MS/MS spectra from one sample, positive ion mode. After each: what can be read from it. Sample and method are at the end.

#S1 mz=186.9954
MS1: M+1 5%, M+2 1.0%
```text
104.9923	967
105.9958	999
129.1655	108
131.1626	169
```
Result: Probably not a sample metabolite as such: salt cluster ion, C4H6O4Na3+. A better scan would help confirm this. It comes off at 435 s. Energy setting: 35.

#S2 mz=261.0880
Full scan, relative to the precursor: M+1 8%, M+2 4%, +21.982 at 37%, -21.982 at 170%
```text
84.0809	17 [C5H10N+]
100.0758	19 [C5H10NO+]
112.0996	8
128.0946	8
131.1181	7 [C6H15N2O+ from *N1CCN(CCO)CC1]
143.1180	7 [C7H15N2O+ from *CN1CCN(CCO)CC1]
157.1338	81 [C8H17N2O+ from *CCN1CCN(CCO)CC1]
174.0199	15 [C4H9NNaO3S+ (C4H9NO lost)]
261.0883	999 [precursor]
```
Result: Likely 4-(2-Hydroxyethyl)-1-piperazineethanesulfonic acid, O=S(=O)(O)CCN1CCN(CCO)CC1 (C8H18N2O4S, [M+Na]+). Class: Diazinanes. It comes off at 435 s. Energy setting: 35.
Possible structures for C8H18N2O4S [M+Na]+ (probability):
  4-(2-Hydroxyethyl)-1-piperazineethanesulfonic acid, O=S(=O)(O)CCN1CCN(CCO)CC1, p=0.88
  other, p=0.12

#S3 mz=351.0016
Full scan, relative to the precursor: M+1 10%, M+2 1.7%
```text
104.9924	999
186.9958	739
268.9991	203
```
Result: Probably not a sample metabolite as such: salt cluster ion, C8H12O8Na5+. It comes off at 435 s. Energy setting: 35.

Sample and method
Source: Homo sapiens
Instrument: Thermo Orbitrap Fusion Lumos Tribrid
Clinical group: leukemia
Material: pre-infusion CD19 CAR-T cells
Method: HILIC positive mode
Run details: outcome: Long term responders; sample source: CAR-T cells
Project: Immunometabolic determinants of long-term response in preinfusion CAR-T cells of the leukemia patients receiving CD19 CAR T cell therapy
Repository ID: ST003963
